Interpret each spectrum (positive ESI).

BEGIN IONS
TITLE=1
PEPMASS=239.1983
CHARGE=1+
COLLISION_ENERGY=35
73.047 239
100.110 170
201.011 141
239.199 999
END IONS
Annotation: Likely siloxane background ion. This scan alone may not settle the call. Eluted at 297 s.

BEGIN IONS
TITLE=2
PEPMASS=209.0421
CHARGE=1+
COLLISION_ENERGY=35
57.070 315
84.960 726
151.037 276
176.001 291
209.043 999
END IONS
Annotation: Ion formula probably C8H10NaO5+. Eluted at 297 s.

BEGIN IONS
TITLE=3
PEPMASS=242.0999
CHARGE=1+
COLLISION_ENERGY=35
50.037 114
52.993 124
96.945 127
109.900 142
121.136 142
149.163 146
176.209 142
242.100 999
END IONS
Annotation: The ion is C9H17NNaO5+. This ion alone may not settle the call. Eluted at 298 s.

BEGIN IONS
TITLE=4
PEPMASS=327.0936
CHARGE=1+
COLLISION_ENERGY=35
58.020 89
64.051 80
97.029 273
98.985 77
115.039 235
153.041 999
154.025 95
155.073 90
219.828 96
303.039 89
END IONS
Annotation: Ion C12H15N4O7+, likely [M+H]+ of C12H14N4O7; structure open. Class: Purine nucleosides. Eluted at 298 s.
Possible structures for C12H14N4O7 [M+H]+ (probability): CC(=O)OCC1OC(n2cnc3c(=O)[nH]c(=O)[nH]c32)C(O)C1O: 44%; other: 56%
Peak formulas, by exact mass: 97.029 = C5H5O2+; 115.039 = C5H7O3+; 153.041 = C5H5N4O2+; 154.025 = C5H4N3O3+

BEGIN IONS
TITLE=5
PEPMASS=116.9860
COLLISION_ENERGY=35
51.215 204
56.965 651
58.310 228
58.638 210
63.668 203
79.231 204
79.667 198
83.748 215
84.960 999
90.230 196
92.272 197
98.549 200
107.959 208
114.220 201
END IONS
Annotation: Likely inorganic or metal-containing ion. This scan alone may not settle the call. Eluted at 299 s.

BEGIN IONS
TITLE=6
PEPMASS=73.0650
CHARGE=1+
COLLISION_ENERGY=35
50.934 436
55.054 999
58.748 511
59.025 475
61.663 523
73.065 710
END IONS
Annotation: The ion is C4H9O+. Eluted at 300 s.

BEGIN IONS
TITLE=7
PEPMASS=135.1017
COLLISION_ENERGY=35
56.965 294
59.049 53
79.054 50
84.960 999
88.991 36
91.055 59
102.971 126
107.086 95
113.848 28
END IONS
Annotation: Ion formula probably C6H15O3+. Some main peaks are unassigned, so the spectrum may be mixed. The spectrum may be mixed. Eluted at 301 s.

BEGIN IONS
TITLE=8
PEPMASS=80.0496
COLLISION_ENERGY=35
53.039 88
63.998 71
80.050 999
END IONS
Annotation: Ion formula probably C5H6N+. Eluted at 302 s.
Peak formulas, by exact mass: 53.039 = C4H5+ (HCN lost); 80.050 = precursor

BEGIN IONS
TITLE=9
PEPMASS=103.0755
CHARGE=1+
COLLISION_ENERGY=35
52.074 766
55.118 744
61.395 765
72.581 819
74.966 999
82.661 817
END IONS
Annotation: Ion formula probably C5H11O2+. This scan alone may not settle the call. Some main peaks are unassigned, so the spectrum may be mixed. Eluted at 302 s.

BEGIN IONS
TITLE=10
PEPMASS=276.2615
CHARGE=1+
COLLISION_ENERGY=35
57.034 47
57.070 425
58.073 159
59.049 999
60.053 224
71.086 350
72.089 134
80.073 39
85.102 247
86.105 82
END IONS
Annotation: Ion C16H35O3+, likely [M+H]+ of C16H34O3; structure open. What was isolated is the M+1 isotope of that ion. Eluted at 303 s.

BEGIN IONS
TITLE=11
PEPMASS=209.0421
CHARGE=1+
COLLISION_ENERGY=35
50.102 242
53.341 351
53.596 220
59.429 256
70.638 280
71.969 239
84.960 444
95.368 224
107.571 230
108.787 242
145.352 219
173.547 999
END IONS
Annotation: Likely inorganic or metal-containing ion. This scan alone may not settle the call. The spectrum may be mixed. Eluted at 303 s.

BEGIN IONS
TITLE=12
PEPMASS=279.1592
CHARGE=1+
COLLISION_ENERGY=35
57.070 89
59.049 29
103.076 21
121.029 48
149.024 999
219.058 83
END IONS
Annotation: Likely Dibutyl phthalate, CCCCOC(=O)c1ccccc1C(=O)OCCCC or a close isomer (C16H22O4, [M+H]+). Class: Benzene and substituted derivatives. Eluted at 303 s.
Possible structures for C16H22O4 [M+H]+ (probability): Dibutyl phthalate, CCCCOC(=O)c1ccccc1C(=O)OCCCC: 82%; Diisobutyl phthalate, CC(C)COC(=O)c1ccccc1C(=O)OCC(C)C: 6%; other: 12%
Peak formulas, by exact mass: 57.070 = C4H9+; 121.029 = C7H5O2+; 149.024 = C8H5O3+

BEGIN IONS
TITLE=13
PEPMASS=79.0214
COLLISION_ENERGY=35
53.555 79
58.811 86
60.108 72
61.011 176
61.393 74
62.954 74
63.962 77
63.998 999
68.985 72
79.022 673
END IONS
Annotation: Likely Dimethyl sulfoxide, C[S+](C)[O-] or a close isomer (C2H6OS, [M+H]+). Class: Sulfoxides. Eluted at 304 s.
Possible structures for C2H6OS [M+H]+ (probability): Dimethyl sulfoxide, C[S+](C)[O-]: 39%; 2-Mercaptoethanol, OCCS: 11%; 1-sulfanylethanol, CC(O)S: 4%; other: 46%
Peak formulas, by exact mass: 61.011 = C2H5S+ (H2O lost); 79.022 = precursor

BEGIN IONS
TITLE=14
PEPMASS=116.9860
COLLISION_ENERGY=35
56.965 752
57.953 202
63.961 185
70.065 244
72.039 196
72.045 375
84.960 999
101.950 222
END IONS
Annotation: Likely inorganic or metal-containing ion. This scan alone may not settle the call. Eluted at 304 s.

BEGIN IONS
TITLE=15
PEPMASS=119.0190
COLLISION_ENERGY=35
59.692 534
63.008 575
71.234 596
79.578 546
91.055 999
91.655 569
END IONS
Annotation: Probably not a sample metabolite as such: magnesium adduct ion, MgC2H7O4+. This scan alone may not settle the call. Eluted at 305 s.

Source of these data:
Species: Vibrio cholerae
Acquired on: Thermo Fusion Orbitrap
Study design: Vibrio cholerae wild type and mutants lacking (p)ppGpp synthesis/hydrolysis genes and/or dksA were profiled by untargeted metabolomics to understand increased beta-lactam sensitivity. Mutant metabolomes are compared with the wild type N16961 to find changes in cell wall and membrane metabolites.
Strain: N16961 background
Material: bacterial cells
Method: rp pos
Run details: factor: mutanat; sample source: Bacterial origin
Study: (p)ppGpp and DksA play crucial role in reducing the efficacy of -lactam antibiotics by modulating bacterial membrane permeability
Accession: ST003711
